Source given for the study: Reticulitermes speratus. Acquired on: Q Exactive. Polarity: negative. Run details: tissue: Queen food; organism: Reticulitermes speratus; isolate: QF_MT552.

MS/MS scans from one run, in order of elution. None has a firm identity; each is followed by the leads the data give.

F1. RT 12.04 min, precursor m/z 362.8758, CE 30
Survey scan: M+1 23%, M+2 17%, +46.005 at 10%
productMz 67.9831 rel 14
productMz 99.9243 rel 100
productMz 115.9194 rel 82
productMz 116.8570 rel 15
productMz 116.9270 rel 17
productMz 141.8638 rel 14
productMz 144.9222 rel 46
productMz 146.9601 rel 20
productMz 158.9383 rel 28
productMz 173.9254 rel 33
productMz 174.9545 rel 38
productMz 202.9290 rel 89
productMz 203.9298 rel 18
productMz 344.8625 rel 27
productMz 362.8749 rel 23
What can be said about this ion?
Likely inorganic or metal-containing ion. (p = 0.80)

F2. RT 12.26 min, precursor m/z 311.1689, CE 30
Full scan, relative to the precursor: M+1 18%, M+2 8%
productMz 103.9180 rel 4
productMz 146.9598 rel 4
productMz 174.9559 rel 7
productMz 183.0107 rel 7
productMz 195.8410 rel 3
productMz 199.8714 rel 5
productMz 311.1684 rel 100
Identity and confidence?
Ion C17H27O3S-, likely [M-H]- of C17H28O3S; structure open.

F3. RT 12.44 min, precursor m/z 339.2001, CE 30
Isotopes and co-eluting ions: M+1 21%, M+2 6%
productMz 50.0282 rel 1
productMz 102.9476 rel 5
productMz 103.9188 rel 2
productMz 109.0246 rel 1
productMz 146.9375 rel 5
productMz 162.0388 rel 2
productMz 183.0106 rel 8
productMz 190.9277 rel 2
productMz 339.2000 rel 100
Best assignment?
Ion formula probably C19H31O3S-.

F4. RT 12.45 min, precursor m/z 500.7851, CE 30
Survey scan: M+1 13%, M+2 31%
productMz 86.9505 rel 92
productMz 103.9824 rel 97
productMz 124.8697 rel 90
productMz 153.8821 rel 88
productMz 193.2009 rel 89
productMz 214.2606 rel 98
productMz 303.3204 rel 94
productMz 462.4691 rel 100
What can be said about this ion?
Likely inorganic or metal-containing ion. This scan alone may not settle the call. (p = 0.77)

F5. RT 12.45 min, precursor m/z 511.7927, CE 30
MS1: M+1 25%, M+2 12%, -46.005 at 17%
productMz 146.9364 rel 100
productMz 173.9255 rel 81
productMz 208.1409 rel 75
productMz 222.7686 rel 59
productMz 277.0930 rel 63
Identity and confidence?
Likely inorganic or metal-containing ion. (p = 0.65)

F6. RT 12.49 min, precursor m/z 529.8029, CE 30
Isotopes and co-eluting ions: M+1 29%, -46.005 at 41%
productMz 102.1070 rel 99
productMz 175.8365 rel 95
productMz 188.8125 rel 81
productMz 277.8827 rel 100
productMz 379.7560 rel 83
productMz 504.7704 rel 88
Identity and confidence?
Likely inorganic or metal-containing ion. (p = 0.65)

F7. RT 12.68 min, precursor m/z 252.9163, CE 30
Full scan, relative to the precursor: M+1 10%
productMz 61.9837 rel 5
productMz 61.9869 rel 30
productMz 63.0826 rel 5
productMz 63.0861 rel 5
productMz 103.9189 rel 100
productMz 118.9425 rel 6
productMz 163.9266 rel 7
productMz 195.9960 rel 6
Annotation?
Likely inorganic or metal-containing ion. (p = 0.80)

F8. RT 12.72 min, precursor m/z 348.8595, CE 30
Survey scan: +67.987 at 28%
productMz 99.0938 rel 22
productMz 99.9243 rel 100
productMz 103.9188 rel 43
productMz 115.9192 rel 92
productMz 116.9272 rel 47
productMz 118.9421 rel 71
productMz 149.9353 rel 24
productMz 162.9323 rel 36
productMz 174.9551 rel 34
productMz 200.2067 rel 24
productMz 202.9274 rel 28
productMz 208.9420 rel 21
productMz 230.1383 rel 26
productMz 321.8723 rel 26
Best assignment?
Likely inorganic or metal-containing ion. (p = 0.80)

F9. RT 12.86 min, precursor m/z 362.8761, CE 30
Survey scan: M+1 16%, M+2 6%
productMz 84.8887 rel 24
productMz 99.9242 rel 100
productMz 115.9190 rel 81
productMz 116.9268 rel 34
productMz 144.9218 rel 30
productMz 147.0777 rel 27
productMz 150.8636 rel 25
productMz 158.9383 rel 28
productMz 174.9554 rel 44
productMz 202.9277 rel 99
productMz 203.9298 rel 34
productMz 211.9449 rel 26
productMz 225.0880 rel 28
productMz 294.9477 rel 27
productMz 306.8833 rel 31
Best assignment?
Likely inorganic or metal-containing ion. (p = 0.80)

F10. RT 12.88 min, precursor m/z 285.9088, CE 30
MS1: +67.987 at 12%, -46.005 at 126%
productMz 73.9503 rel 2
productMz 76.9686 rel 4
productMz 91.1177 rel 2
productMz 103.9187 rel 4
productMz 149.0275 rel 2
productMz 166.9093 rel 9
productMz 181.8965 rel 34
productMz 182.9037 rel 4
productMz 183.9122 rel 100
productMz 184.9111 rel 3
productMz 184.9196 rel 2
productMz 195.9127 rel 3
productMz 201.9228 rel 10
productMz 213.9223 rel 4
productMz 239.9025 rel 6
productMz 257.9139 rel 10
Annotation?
Likely inorganic or metal-containing ion. (p = 0.80)

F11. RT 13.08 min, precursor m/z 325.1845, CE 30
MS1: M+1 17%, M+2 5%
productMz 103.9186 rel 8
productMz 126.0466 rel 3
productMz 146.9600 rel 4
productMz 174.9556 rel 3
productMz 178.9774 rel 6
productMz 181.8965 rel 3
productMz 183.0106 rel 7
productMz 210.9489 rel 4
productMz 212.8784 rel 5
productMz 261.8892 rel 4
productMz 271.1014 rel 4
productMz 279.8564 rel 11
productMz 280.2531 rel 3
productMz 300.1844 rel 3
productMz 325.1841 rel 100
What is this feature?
Ion C18H29O3S-, likely [M-H]- of C18H30O3S; structure open.

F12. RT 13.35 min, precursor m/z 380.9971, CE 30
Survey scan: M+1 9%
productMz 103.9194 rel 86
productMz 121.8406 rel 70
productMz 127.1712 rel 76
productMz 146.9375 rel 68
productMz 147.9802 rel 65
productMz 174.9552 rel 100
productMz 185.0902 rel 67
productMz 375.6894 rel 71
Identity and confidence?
Likely inorganic or metal-containing ion. (p = 0.65)

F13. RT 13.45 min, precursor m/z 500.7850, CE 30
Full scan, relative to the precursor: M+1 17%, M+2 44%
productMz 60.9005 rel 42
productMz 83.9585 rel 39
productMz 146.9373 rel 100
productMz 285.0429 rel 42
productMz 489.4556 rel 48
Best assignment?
Likely inorganic or metal-containing ion. (p = 0.65)

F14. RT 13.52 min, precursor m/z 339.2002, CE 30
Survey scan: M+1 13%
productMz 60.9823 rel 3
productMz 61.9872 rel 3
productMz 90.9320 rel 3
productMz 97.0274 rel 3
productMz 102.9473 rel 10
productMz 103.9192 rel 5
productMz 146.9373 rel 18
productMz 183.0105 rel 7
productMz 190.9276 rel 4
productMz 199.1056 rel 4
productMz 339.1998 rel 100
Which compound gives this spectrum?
Ion formula probably C19H31O3S-.

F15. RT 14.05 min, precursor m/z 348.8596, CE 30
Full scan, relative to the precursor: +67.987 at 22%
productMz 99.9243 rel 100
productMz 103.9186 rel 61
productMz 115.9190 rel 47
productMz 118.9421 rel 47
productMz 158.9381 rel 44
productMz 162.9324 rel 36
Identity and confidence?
Likely inorganic or metal-containing ion. (p = 0.80)

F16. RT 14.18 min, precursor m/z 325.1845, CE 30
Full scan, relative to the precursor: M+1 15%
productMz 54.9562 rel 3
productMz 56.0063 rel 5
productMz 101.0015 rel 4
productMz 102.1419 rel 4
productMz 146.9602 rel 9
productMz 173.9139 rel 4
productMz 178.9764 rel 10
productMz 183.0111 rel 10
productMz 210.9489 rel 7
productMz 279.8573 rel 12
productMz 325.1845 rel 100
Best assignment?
Ion C18H29O3S-, likely [M-H]- of C18H30O3S; structure open.
